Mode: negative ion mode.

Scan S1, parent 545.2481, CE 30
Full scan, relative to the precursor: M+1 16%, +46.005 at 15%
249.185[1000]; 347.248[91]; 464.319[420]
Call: Tentatively the lipid MGMG 18:5 (C27H42O9, [M+Cl]-). Another ion of the same compound would help confirm this. (p = 0.68). Eluted at 1.1 min.

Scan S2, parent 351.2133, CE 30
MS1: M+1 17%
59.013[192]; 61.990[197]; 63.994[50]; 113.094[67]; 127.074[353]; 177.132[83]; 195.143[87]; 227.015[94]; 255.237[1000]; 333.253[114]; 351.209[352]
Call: Composition C20H31O5-; not identified further. A better scan would help confirm this. Much of the strong signal is not assigned to this ion. Eluted at 1.1 min.

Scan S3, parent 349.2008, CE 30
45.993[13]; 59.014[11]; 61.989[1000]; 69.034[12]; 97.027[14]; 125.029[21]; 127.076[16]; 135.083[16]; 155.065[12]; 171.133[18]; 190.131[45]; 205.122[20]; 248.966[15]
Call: Ion formula probably C20H29O5-. A better scan would help confirm this. Much of the strong signal is not assigned to this ion. The spectrum may be mixed. Eluted at 1.1 min.

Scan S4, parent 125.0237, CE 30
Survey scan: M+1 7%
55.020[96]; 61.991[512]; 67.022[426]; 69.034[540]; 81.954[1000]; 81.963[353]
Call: Peaks explained: 69.034 C4H5O-, 55.020 C3H3O-. Composition C6H5O3-; not identified further. Much of the strong signal is not assigned to this ion. Eluted at 1.1 min.

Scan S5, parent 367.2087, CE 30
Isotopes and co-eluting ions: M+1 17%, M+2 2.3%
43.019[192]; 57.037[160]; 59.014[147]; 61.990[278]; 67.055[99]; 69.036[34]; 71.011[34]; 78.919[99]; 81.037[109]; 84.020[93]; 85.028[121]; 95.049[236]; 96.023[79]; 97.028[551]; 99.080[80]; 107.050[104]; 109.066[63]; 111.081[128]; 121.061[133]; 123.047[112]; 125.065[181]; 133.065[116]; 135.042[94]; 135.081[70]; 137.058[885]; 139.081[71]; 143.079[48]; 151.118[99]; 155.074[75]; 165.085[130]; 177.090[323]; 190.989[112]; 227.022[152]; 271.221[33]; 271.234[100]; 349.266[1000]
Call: Ion formula probably C20H31O6-. A better scan would help confirm this. Much of the strong signal is not assigned to this ion. Eluted at 1.1 min.

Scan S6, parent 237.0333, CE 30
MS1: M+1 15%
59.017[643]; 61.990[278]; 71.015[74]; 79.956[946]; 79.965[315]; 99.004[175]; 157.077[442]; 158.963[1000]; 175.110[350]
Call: Reads as inorganic or metal-containing ion. A better scan would help confirm this. (p = 0.78). Eluted at 1.1 min.

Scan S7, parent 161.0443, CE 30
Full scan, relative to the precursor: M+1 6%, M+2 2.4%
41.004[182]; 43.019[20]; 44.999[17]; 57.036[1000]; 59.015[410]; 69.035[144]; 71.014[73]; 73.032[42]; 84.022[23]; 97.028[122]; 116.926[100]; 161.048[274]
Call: Mass differences fit CH2O2 + H2O to 97.028. Peaks explained: 59.015 C2H3O2-, 57.036 C3H5O-. Likely formula C6H10O5 ([M-H]-, ion C6H9O5-). (p = 0.89). Eluted at 1.1 min.
Candidates for C6H10O5 [M-H]-, with the chance of each: 0.07 5,6-dihydroxy-2-oxohexanoic acid, O=C(O)C(=O)CCC(O)CO; 0.04 1,6-anhydro-b-glucose, OC1C2COC(O2)C(O)C1O; 0.03 3-hydroxy-5-(hydroxymethyl)oxolane-3-carboxylic acid, O=C(O)C1(O)COC(CO)C1; 0.86 none of these

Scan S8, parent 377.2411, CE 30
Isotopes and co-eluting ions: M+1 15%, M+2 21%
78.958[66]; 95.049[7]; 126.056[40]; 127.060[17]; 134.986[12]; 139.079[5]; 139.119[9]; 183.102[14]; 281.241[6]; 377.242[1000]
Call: Likely formula C19H39O5P ([M-H]-, ion C19H38O5P-). A better scan would help confirm this. (p = 0.91). Eluted at 1.1 min.
Candidates for C19H39O5P [M-H]-, with the chance of each: 0.11 CCCCCCCCCCCCCCCCOCC1COP(=O)(O)O1; 0.89 none of these

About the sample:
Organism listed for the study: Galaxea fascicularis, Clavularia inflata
MS platform: ABI Sciex 6600 TripleTOF
Run details: time: 72 h; treatment: control (27 °C); material: whole coral holobiont; method: HILIC, negative mode; chromatography: HILIC; ACQUITY UPLC BEH Amide (100 x 2.1mm,1.7um)
Dataset: Lineage-Specific Thermal Tolerance Mechanisms in Stony and Soft Corals: Insights from Photophysiology and Metabolomics
Accession: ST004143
